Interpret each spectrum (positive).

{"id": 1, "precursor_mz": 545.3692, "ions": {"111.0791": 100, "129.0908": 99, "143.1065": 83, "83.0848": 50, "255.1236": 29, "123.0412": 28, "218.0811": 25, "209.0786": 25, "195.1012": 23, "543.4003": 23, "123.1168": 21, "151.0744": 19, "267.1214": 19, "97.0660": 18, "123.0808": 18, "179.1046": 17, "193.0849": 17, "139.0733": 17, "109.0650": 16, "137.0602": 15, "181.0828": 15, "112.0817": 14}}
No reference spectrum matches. No confident formula. Fragments with one fitting formula: 143.1065 C8H15O2+, 129.0908 C7H13O2+, 123.1168 C9H15+, 109.0650 C7H9O+, 83.0848 C6H11+. It comes off at 6.1 min.

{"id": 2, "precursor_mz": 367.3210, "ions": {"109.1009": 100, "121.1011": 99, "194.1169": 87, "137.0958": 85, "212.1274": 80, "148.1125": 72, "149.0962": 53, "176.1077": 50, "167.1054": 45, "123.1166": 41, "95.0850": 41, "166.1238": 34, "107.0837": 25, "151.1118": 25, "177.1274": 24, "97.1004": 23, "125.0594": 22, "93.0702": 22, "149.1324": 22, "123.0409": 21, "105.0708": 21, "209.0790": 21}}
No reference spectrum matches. No confident formula. Fragments with one fitting formula: 151.1118 C10H15O+, 149.1324 C11H17+, 149.0962 C10H13O+, 137.0958 C9H13O+, 125.0594 C7H9O2+, 123.1166 C9H15+, 121.1011 C9H13+, 109.1009 C8H13+, 97.1004 C7H13+, 95.0850 C7H11+, 93.0702 C7H9+. It comes off at 5.7 min.

{"id": 3, "precursor_mz": 415.2121, "ions": {"289.1066": [100, "C16H17O5+"], "247.0965": [85, "C14H15O4+"], "339.1935": [57, "C22H27O3+"], "213.0897": [46, "C14H13O2+"], "257.0820": 45, "415.2135": [42, "C24H31O6+ (precursor)"], "192.0779": [42, "C11H12O3+•"], "134.0722": [34, "C9H10O+•"], "239.0743": 23, "193.0854": [23, "C11H13O3+"], "340.1992": 19, "97.1016": [19, "C7H13+"], "109.0984": 18, "271.0967": 18, "97.0642": [17, "C6H9O+"], "290.1104": 16, "185.0962": [16, "C13H13O+"], "243.1026": 15, "397.2079": 13, "277.1828": 13, "365.1736": [13, "C23H25O4+"], "179.0675": 13}}
Best ion formula, uncertain: C24H31O6+. Confidence 0.78. It comes off at 5.5 min.

{"id": 4, "precursor_mz": 553.3345, "ions": {"553.3350": [100, "C28H50NaO9+ (precursor)"], "297.1673": [62, "C14H26NaO5+"], "425.2508": 46, "407.2404": [41, "C21H36NaO6+"], "279.1565": [38, "C14H24NaO4+"], "426.2538": 11, "298.1703": 10, "408.2437": 10, "169.0833": [7, "C7H14NaO3+"], "280.1596": 5, "151.0731": [3, "C7H12NaO2+"]}}
Best ion formula, uncertain: C28H50NaO9+. Confidence 0.61. It comes off at 5.7 min.

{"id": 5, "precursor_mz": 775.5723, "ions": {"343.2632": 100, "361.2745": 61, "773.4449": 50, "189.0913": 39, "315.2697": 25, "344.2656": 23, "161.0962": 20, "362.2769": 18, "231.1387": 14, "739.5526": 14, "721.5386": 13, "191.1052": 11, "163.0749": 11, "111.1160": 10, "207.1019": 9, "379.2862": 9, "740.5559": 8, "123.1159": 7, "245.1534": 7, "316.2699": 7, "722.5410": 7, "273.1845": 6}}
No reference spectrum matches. No confident formula. Neutral losses: 3 H2O to 721.5386. Fragments with one fitting formula: 123.1159 C9H15+, 111.1160 C8H15+. It comes off at 6.5 min.

{"id": 6, "precursor_mz": 441.3568, "ions": {"95.0849": [100, "C7H11+"], "109.1008": [83, "C8H13+"], "391.3574": 81, "81.0696": [65, "C6H9+"], "121.1010": [43, "C9H13+"], "123.1166": [40, "C9H15+"], "377.3423": 38, "135.1162": [36, "C10H15+"], "373.3462": 29, "107.0852": [27, "C8H11+"], "137.1328": [26, "C10H17+"], "149.1313": [24, "C11H17+"], "119.0845": [22, "C9H11+"], "83.0865": 20, "97.0996": 20, "137.0944": 20, "161.1332": 19, "111.0803": [18, "C7H11O+"], "123.0821": 18, "141.1270": [17, "C9H17O+"], "133.1009": [17, "C10H13+"], "204.0670": 16}}
Best ion formula, uncertain: C26H49O5+. This scan alone may not settle the call. Confidence 0.81. It comes off at 5.3 min.

{"id": 7, "precursor_mz": 425.3631, "ions": {"109.1012": [100, "C8H13+"], "95.0852": [80, "C7H11+"], "121.1017": [51, "C9H13+"], "81.0698": [49, "C6H9+"], "123.1167": [48, "C9H15+"], "194.1180": 44, "379.3595": 42, "135.1169": [41, "C10H15+"], "212.1286": 35, "123.0799": 34, "149.1330": 33, "189.1627": [28, "C14H21+"], "163.1128": 28, "107.0850": [28, "C8H11+"], "123.0415": 27, "176.1067": 26, "137.1323": [25, "C10H17+"], "133.0997": 25, "149.0954": [23, "C10H13O+"], "137.0971": 22, "93.0696": [22, "C7H9+"], "147.1154": [22, "C11H15+"]}}
Best ion formula, uncertain: C26H49O4+. Confidence 0.80. It comes off at 5.7 min.

{"id": 8, "precursor_mz": 681.4187, "ions": {"681.4192": [100, "C35H62NaO11+ (precursor)"], "407.2409": [50, "C23H35O6+"], "425.2506": 33, "279.1573": [27, "C16H23O4+"], "297.1683": [21, "C16H25O5+"], "553.3351": 21, "535.3256": 18, "408.2445": 14, "426.2550": 8, "536.3276": 6, "554.3358": 5, "298.1690": 4, "280.1594": 4, "123.0418": 4, "137.0564": [3, "C6H10NaO2+"], "409.2465": 2, "255.1188": [2, "C11H20NaO5+"], "169.0850": 2, "151.0731": 2, "209.0777": 2, "181.0833": 2, "295.1506": 2}}
Best ion formula, uncertain: C35H62NaO11+. Confidence 0.61. It comes off at 6.1 min.

{"id": 9, "precursor_mz": 297.2423, "ions": {"183.1375": [100, "C11H19O2+"], "95.0860": [28, "C7H11+"], "169.1580": [26, "C11H21O+"], "109.1007": [26, "C8H13+"], "121.0997": 18, "81.0695": [17, "C6H9+"], "93.0699": [14, "C7H9+"], "123.0792": 13, "107.0856": [13, "C8H11+"], "251.2373": 12, "184.1407": 10, "135.1165": [9, "C10H15+"], "79.0543": [8, "C6H7+"], "123.1174": 8, "147.1162": [8, "C11H15+"], "137.0945": 8, "111.0796": [8, "C7H11O+"], "67.0558": 8, "125.0968": 6, "170.1588": 6, "151.0745": [5, "C9H11O2+"], "113.0597": [5, "C6H9O2+"]}}
C18H33O3+; most likely C18H32O3 as [M+H]+. No structure assigned. Confidence 0.79. It comes off at 5.4 min.

{"id": 10, "precursor_mz": 395.3312, "ions": {"211.1488": 100, "251.1797": 77, "157.0998": [60, "C12H13+"], "199.1473": [60, "C15H19+"], "69.0695": [57, "C5H9+"], "169.0998": [53, "C13H13+"], "253.1959": 52, "225.1640": [45, "C17H21+"], "183.1170": [45, "C14H15+"], "197.1301": 42, "159.1160": [40, "C12H15+"], "213.1631": [40, "C16H21+"], "83.0858": [39, "C6H11+"], "293.2261": [39, "C22H29+"], "377.3160": 38, "209.0771": 36, "109.1012": [36, "C8H13+"], "375.3041": 32, "143.0862": 31, "223.1468": [31, "C17H19+"], "269.1887": [30, "C19H25O+"], "237.1653": 28}}
The ion is C28H43O+. Class: Steroids and steroid derivatives. Confidence 1.00. It comes off at 6.6 min.
Ranked candidates: Cerevisterol, CC(C)C(C)C=CC(C)C1CCC2C3=CC(O)C4(O)CC(O)CCC4(C)C3CCC21C as [M+H-2H2O]+, p=0.16; ergosta-5,7,22,24(28)-tetraen-3beta-ol, C=C(C=CC(C)C1CCC2C3=CC=C4CC(O)CCC4(C)C3CCC21C)C(C)C as [M+H]+, p=0.14; 2beta,3beta,12alpha-trihydroxyergosta-7,22-diene, CC(C)C(C)C=CC(C)C1CCC2C3=CCC4CC(O)C(O)CC4(C)C3CC(O)C21C as [M+H-2H2O]+, p=0.06; not listed, p=0.64

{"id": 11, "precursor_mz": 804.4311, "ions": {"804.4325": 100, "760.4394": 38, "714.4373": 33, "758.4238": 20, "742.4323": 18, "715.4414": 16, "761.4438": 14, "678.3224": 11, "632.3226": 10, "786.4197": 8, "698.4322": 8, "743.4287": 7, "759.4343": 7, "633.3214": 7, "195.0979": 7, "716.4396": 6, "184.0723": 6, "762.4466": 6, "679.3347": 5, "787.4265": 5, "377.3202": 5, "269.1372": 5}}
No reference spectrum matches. No confident formula. Neutral losses: H2O to 786.4197, CO2 to 760.4394, CH2O2 to 758.4238. It comes off at 5.9 min.

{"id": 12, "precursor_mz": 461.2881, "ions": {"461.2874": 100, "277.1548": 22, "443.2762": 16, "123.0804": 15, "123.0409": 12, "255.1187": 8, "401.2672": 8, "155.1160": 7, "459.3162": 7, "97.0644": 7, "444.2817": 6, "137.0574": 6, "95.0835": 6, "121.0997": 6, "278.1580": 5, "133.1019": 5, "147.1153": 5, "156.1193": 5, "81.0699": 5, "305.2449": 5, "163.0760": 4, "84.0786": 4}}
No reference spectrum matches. No confident formula. Neutral losses: H2O to 443.2762, C2H4O2 to 401.2672. Fragments with one fitting formula: 97.0644 C6H9O+, 81.0699 C6H9+. It comes off at 5.4 min.

{"id": 13, "precursor_mz": 399.3469, "ions": {"353.3417": 100, "95.0850": [70, "C7H11+"], "109.1002": [51, "C8H13+"], "123.1161": [35, "C9H15+"], "97.1005": [31, "C7H13+"], "81.0702": [30, "C6H9+"], "354.3455": 30, "121.1015": [28, "C9H13+"], "83.0851": [27, "C6H11+"], "135.1163": [20, "C10H15+"], "151.1471": [14, "C11H19+"], "317.3245": 12, "107.0856": [12, "C8H11+"], "137.0974": 12, "149.1323": [12, "C11H17+"], "69.0707": 12, "137.1332": 12, "111.0809": [11, "C7H11O+"], "137.0591": [11, "C8H9O2+"], "335.3314": 11, "141.1258": 11, "209.0780": 10}}
C24H47O4+; most likely C24H46O4 as [M+H]+. No structure assigned. Confidence 0.91. It comes off at 5.4 min.

{"id": 14, "precursor_mz": 417.3575, "ions": {"353.3418": 100, "95.0854": [84, "C7H11+"], "109.1008": [69, "C8H13+"], "97.1015": [49, "C7H13+"], "123.1164": [41, "C9H15+"], "135.1165": [39, "C10H15+"], "81.0694": [30, "C6H9+"], "83.0850": [29, "C6H11+"], "121.1006": [28, "C9H13+"], "149.1323": [25, "C11H17+"], "354.3466": 23, "317.3196": [21, "C23H41+"], "137.1315": [20, "C10H17+"], "335.3320": 20, "111.1166": [16, "C8H15+"], "141.1279": [14, "C9H17O+"], "151.1491": 14, "93.0698": [14, "C7H9+"], "163.1493": 12, "107.0855": [11, "C8H11+"], "177.1638": [10, "C13H21+"], "127.1121": [10, "C8H15O+"]}}
Best ion formula, uncertain: C24H49O5+. Confidence 0.58. It comes off at 5.4 min.

{"id": 15, "precursor_mz": 531.3534, "ions": {"129.0905": [100, "C7H13O2+"], "111.0796": [61, "C7H11O+"], "83.0861": [26, "C6H11+"], "130.0949": 7, "112.0820": 5, "329.1575": [5, "C16H25O7+"], "123.0810": 5, "255.1237": 4, "97.0637": 4, "257.1717": 3, "137.0554": 3}}
Best ion formula, uncertain: C28H51O9+. Confidence 0.59. It comes off at 5.7 min.

{"id": 16, "precursor_mz": 309.2427, "ions": {"309.2429": [100, "C19H33O3+ (precursor)"], "154.0623": [16, "C8H10O3+•"], "153.0550": [6, "C8H9O3+"], "155.0670": 3, "307.2264": 2, "167.0704": [2, "C9H11O3+"], "109.0656": 2, "194.0953": 1, "125.0594": [1, "C7H9O2+"], "123.0805": 1, "83.0131": [1, "C4H3O2+"], "253.1792": [1, "C15H25O3+"], "81.0694": [1, "C6H9+"], "95.0854": [1, "C7H11+"], "109.0990": 1, "151.0740": 1, "127.0384": 1, "195.1001": 1, "193.0870": 1, "126.0652": 1}}
Best ion formula, uncertain: C19H33O3+. Confidence 0.70. It comes off at 5.5 min.
Ranked candidates for C19H32O3 [M+H]+: 2-dodecyl-6-methoxybenzene-1,4-diol, CCCCCCCCCCCCc1cc(O)cc(OC)c1O, p=0.11; CCCCCCCCCCc1oc(OC)c(CC)c(=O)c1C, p=0.05; not listed, p=0.84

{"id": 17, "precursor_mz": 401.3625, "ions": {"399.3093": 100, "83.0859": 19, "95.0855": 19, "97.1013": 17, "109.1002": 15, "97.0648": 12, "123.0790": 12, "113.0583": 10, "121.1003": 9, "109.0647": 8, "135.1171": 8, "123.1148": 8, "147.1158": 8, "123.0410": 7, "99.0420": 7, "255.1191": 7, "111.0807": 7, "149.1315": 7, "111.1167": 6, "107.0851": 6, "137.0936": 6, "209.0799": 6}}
Best ion formula, uncertain: C24H49O4+. It comes off at 5.9 min.

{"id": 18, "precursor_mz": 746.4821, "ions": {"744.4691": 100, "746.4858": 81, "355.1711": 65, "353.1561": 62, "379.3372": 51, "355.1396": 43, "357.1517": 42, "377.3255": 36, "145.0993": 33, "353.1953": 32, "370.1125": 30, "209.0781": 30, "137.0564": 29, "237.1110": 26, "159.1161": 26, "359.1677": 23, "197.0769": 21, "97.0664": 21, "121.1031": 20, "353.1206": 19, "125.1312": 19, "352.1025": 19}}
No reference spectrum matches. No confident formula. Fragments with one fitting formula: 159.1161 C12H15+. It comes off at 6.8 min.

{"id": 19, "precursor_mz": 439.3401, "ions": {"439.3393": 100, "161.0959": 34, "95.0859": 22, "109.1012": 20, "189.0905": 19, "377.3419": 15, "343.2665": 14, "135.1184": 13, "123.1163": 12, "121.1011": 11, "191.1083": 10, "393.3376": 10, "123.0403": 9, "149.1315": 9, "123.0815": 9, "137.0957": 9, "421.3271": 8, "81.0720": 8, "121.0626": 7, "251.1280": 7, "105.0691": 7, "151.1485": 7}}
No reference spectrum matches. No confident formula. Neutral losses: H2O to 421.3271. Fragments with one fitting formula: 149.1315 C11H17+, 137.0957 C9H13O+, 123.1163 C9H15+, 121.1011 C9H13+, 109.1012 C8H13+, 105.0691 C8H9+. It comes off at 5.4 min.

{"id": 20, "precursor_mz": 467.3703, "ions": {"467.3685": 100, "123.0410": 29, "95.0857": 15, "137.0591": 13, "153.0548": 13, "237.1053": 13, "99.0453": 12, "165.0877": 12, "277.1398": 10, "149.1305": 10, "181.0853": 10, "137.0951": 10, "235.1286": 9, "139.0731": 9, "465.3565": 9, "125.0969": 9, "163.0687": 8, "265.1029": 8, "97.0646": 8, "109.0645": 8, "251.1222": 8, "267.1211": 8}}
The ion is C26H52NaO5+. Another ion of the same compound would help confirm this. It comes off at 5.4 min.

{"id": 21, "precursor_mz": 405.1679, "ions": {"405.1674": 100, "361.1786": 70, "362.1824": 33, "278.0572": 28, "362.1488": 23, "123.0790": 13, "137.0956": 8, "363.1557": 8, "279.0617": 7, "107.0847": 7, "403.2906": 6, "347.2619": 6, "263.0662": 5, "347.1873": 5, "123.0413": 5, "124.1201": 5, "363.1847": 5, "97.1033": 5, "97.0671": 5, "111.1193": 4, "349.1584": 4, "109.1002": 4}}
The ion is C23H26NaO5+. Another ion of the same compound would help confirm this. It comes off at 5.6 min.

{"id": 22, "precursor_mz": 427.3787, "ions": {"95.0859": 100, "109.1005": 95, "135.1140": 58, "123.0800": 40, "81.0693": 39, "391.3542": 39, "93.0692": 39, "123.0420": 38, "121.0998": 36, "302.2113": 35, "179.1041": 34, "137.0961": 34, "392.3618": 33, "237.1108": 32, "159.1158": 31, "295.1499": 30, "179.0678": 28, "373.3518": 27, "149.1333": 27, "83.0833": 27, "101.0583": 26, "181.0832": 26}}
Best ion formula, uncertain: C26H51O4+. It comes off at 5.4 min.

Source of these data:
Organism or sample type: Curreya grandicipis
Acquired on: impact HD
Preparation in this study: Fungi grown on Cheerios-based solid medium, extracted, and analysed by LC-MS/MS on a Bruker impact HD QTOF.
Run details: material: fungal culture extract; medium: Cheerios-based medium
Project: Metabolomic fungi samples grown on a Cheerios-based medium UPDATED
Tags: Metabolomic, fungi, Microbes, Cheerios
Accession: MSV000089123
